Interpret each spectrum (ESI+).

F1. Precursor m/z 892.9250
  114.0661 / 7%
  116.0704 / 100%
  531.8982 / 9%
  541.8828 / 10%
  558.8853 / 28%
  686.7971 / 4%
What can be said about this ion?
Fragments with one fitting formula: 116.0704 C5H10NO2+, 114.0661 C4H8N3O+. Formula: undetermined. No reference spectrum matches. Observed at 2.3 min.

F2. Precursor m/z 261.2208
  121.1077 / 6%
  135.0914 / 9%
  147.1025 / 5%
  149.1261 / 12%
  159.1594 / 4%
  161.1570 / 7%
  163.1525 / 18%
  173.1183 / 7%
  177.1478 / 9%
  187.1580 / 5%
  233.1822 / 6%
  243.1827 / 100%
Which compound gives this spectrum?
Ion formula probably C18H29O+. This scan alone may not settle the call. Some main peaks are unassigned, so the spectrum may be mixed. Observed at 5.3 min.

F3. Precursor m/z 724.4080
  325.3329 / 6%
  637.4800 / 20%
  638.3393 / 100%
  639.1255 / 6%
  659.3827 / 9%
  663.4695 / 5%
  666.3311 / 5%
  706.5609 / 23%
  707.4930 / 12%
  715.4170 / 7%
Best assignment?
Candidate ion formulas, none certain: C34H62NO15+, score 0.09. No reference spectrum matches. Observed at 7.9 min.

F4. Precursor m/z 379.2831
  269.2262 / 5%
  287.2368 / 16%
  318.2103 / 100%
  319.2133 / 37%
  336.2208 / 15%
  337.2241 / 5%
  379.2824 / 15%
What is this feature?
Ion formula C23H39O4+; adduct and structure open. Some main peaks are unassigned, so the spectrum may be mixed. Observed at 8.3 min.

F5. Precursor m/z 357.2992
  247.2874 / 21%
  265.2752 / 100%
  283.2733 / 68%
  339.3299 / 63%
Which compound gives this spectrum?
Ion formula probably C21H41O4+. This scan alone may not settle the call. Some main peaks are unassigned, so the spectrum may be mixed. Observed at 9.8 min.

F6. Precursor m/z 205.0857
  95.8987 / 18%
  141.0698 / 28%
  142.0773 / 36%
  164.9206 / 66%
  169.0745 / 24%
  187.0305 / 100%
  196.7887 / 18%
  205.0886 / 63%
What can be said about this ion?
Neutral losses: CH2O2 + H2O to 141.0698. Fragments with one fitting formula: 141.0698 C11H9+. Formula: undetermined. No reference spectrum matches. Observed at 12.6 min.

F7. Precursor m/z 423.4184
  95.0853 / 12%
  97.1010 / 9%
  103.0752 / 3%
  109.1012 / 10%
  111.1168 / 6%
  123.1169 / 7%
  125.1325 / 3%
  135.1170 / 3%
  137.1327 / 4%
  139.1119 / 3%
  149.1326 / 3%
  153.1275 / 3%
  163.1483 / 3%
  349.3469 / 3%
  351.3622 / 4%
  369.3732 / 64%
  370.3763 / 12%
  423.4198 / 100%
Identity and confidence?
Candidate ion formulas, none certain: C28H55O2+, score 0.88. If right, neutral C28H54O2, [M+H]+. Under C28H55O2+: peaks explained: 369.3732 C24H49O2+, 351.3622 C24H47O+, 349.3469 C24H45O+, 163.1483 C12H19+, 153.1275 C10H17O+, 149.1326 C11H17+, 139.1119 C9H15O+, 137.1327 C10H17+, 135.1170 C10H15+, 125.1325 C9H17+, 123.1169 C9H15+, 111.1168 C8H15+, 109.1012 C8H13+, 103.0752 C5H11O2+, 97.1010 C7H13+, 95.0853 C7H11+. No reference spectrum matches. Observed at 21.5 min.

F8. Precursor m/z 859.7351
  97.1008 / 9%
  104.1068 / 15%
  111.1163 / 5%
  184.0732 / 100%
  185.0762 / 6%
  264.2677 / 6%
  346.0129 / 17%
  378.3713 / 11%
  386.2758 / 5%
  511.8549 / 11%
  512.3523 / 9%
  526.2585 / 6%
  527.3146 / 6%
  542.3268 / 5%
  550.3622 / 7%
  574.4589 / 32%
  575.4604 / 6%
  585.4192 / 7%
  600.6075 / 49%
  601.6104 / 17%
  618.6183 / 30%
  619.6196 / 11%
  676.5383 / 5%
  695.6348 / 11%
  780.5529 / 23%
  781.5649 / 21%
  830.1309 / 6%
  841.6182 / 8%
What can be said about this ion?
Fragments with one fitting formula: 104.1068 C5H14NO+, 97.1008 C7H13+. Formula: undetermined. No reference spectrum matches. Observed at 23.7 min.

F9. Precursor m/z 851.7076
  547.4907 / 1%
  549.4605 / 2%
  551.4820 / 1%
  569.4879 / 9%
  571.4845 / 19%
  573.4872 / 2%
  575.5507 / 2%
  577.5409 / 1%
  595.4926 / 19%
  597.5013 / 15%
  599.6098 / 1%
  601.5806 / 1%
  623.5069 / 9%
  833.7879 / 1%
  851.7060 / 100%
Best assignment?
Ion formula C53H96NaO6+; adduct and structure open. This scan alone may not settle the call. Observed at 27.1 min.

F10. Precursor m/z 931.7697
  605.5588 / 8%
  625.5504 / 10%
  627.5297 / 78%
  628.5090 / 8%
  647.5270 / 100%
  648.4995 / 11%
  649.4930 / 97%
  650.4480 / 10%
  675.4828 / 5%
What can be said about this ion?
Ion formula C59H104NaO6+; adduct and structure open. This scan alone may not settle the call. Observed at 27.9 min.

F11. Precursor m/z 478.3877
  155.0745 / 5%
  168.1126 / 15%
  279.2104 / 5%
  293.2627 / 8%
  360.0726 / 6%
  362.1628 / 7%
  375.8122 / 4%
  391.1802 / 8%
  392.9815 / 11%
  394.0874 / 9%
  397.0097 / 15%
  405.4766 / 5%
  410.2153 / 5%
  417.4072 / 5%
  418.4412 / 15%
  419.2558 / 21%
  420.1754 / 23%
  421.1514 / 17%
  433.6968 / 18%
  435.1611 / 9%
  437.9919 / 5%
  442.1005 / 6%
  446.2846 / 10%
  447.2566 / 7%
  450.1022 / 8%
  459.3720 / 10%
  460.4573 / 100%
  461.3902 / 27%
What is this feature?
Ion formula probably C29H52NO4+. Some main peaks are unassigned, so the spectrum may be mixed. Observed at 33.6 min.

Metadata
Species: Homo sapiens
Study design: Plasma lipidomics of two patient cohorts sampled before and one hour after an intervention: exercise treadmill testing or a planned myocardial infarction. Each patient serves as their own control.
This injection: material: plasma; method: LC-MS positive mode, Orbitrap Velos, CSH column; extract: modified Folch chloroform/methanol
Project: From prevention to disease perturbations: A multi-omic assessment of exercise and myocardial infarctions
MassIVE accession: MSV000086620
